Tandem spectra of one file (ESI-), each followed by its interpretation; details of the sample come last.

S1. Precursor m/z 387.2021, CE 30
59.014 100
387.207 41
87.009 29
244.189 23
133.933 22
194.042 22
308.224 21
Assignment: Best ion formula, uncertain: C19H31O8-. Confidence 0.63. The spectrum may be mixed. Retention 516 s.
Annotated peaks: 387.207 precursor | 87.009 C3H3O3- | 59.014 C2H3O2-

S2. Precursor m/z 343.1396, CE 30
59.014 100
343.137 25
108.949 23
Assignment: Best ion formula, uncertain: C16H23O8-. This scan alone may not settle the call. Confidence 0.87. The spectrum may be mixed. Retention 516 s.
Annotated peaks: 343.137 precursor | 59.014 C2H3O2-

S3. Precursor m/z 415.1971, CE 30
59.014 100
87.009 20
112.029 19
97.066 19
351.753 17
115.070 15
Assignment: Best ion formula, uncertain: C20H31O9-. Confidence 0.88. The spectrum may be mixed. Retention 516 s.
Annotated peaks: 97.066 C6H9O- | 87.009 C3H3O3- | 59.014 C2H3O2-

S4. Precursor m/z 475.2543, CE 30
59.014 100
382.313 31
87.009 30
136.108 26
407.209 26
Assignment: Best ion formula, uncertain: C23H39O10-. Confidence 0.64. The spectrum may be mixed. Retention 515 s.
Annotated peaks: 87.009 C3H3O3- | 59.014 C2H3O2-

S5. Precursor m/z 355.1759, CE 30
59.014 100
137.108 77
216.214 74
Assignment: Best ion formula, uncertain: C18H27O7-. The spectrum may be mixed. Retention 517 s.

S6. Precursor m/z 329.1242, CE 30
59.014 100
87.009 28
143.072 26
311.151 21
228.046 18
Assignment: Best ion formula, uncertain: C15H21O8-. Confidence 0.88. The spectrum may be mixed. Retention 517 s.
Annotated peaks: 143.072 C7H11O3- (C8H10O5 lost) | 87.009 C3H3O3- | 59.014 C2H3O2-

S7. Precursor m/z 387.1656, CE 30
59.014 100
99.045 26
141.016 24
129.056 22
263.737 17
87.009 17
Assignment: Best ion formula, uncertain: C18H27O9-. Confidence 0.57. The spectrum may be mixed. Retention 515 s.
Annotated peaks: 129.056 C6H9O3- | 99.045 C5H7O2- | 87.009 C3H3O3- | 59.014 C2H3O2-

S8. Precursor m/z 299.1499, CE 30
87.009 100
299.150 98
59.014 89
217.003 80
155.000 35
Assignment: Best ion formula, uncertain: C15H23O6-. This scan alone may not settle the call. Confidence 0.89. The spectrum may be mixed. Retention 516 s.
Annotated peaks: 299.150 precursor | 87.009 C3H3O3- | 59.014 C2H3O2-

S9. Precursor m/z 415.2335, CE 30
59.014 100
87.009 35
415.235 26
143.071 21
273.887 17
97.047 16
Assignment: Best ion formula, uncertain: C21H35O8-. Confidence 0.88. The spectrum may be mixed. Retention 515 s.
Annotated peaks: 415.235 precursor | 143.071 C7H11O3- | 87.009 C3H3O3- | 59.014 C2H3O2-

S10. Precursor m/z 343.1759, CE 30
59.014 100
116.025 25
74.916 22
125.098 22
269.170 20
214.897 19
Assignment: Best ion formula, uncertain: C17H27O7-. Confidence 0.65. The spectrum may be mixed. Retention 516 s.
Annotated peaks: 125.098 C8H13O- | 59.014 C2H3O2-

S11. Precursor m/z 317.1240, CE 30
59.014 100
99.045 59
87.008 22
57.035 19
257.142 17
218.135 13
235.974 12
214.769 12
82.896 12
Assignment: Composition C14H21O8-; not identified further. This scan alone may not settle the call. Confidence 0.93. The spectrum may be mixed. Retention 515 s.
Annotated peaks: 99.045 C5H7O2- | 87.008 C3H3O3- | 59.014 C2H3O2- | 57.035 C3H5O-

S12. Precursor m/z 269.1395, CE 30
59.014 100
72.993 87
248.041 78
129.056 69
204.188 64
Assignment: Best ion formula, uncertain: C14H21O5-. Confidence 0.72. The spectrum may be mixed. Retention 516 s.
Annotated peaks: 129.056 C6H9O3- (C8H12O2 lost) | 72.993 C2HO3- (C12H20O2 lost) | 59.014 C2H3O2-

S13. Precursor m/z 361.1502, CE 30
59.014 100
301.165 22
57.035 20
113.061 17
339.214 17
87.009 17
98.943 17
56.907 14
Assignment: Composition C16H25O9-; not identified further. This scan alone may not settle the call. Confidence 0.93. The spectrum may be mixed. Retention 517 s.
Annotated peaks: 113.061 C6H9O2- | 87.009 C3H3O3- | 59.014 C2H3O2- | 57.035 C3H5O-

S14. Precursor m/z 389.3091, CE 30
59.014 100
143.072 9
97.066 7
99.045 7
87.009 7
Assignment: Ranked ion formulas (unconfirmed): C22H45O3S- 0.87. If right, neutral C22H46O3S, [M-H]-. Assuming C22H45O3S-: peaks explained: 143.072 C7H11O3-, 99.045 C5H7O2-, 97.066 C6H9O-, 87.009 C3H3O3-, 59.014 C2H3O2-. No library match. The spectrum may be mixed. Retention 516 s.

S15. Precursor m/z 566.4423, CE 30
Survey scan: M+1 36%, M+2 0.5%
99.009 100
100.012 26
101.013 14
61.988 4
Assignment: Best ion formula, uncertain: C33H60NO6-. This scan alone may not settle the call. Confidence 0.71. Retention 515 s.
Annotated peaks: 99.009 C4H3O3-

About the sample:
Organism or sample type: Caenorhabditis elegans
Acquired on: Thermo Orbitrap ID-X Tribrid
Preparation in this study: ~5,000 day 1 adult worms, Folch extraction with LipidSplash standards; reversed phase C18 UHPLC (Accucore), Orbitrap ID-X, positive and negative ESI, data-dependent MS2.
Sample metadata: method: negative mode lipidomics, C18; material: whole worms (day 1 adults); medium: NGM plates with OP50, 51 mM NaCl; genotype: osm-8(dr170) mutant; time: day 1 adult
Data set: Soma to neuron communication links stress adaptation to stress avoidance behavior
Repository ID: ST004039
